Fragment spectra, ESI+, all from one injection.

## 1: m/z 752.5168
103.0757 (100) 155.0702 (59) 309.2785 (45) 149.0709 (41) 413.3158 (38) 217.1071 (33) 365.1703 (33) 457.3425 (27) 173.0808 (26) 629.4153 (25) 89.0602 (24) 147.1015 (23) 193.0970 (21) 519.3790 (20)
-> By mass alone: 89.0602 C4H9O2+. Retention time: 7.9 min.

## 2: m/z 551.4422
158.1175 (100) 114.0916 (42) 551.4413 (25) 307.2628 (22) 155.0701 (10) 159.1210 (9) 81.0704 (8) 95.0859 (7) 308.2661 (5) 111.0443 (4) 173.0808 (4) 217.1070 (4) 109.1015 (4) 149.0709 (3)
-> By mass alone: 81.0704 C6H9+. Formula candidates: C32H59N2O5+ (score 0.27, explains 87%). Retention time: 5.3 min.

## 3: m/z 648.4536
103.0757 (100) [C5H11O2+] 89.0602 (77) [C4H9O2+] 648.4524 (53) [precursor] 147.1015 (33) [C7H15O3+] 131.1067 (31) [C7H15O2+] 87.0810 (24) [C5H11O+] 133.0860 (23) [C6H13O3+] 155.0702 (21) 158.1176 (20) [C8H16NO2+] 149.0729 (15) 219.0761 (15) 114.0916 (13) 117.0926 (13) [C6H13O2+] 217.1069 (12) [C10H17O5+]
-> Likely formula C30H62O13 ([M+NH4]+, ion C30H66NO13+). Retention time: 3.8 min.
Chance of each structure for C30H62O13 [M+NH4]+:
- CC(C)OCCOCCOCCOCCOCCOCCOCCOCCOCCOCCOCCOCCOC(C)C, p=0.10
- other, p=0.90

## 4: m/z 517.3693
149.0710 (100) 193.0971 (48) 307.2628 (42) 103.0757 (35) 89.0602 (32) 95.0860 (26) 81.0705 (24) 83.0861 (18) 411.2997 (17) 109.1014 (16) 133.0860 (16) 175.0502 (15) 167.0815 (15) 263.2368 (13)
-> By mass alone: 95.0860 C7H11+, 89.0602 C4H9O2+, 83.0861 C6H11+, 81.0705 C6H9+. Retention time: 7.5 min.

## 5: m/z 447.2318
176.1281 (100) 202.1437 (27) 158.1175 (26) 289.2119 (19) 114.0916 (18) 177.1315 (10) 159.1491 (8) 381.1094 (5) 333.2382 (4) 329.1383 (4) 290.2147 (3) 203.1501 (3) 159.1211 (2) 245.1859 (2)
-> Formula candidates: C24H35N2O4S+ (score 0.19, explains 88%). Retention time: 0.4 min.

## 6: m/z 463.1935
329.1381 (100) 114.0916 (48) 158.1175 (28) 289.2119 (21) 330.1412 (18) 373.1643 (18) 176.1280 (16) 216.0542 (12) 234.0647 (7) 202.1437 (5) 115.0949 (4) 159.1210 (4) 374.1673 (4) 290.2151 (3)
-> Formula candidates: C19H31N2O11+ (score 0.28, explains 89%); C20H35N2O6S2+ (score 0.13, explains 97%). Retention time: 0.4 min.

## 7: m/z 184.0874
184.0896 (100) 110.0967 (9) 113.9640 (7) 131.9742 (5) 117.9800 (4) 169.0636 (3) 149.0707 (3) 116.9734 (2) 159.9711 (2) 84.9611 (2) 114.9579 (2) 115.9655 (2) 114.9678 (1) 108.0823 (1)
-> Reads as inorganic or metal-containing ion. Retention time: 2.3 min.

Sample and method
Organism or sample type: Homo sapiens
Mass spectrometer: Q Exactive
Study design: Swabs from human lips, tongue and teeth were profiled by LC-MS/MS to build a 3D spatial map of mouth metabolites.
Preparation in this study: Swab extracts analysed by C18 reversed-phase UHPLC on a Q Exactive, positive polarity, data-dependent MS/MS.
Material: mouth swab
Method: C18 RP-UHPLC, Q Exactive, positive mode
Data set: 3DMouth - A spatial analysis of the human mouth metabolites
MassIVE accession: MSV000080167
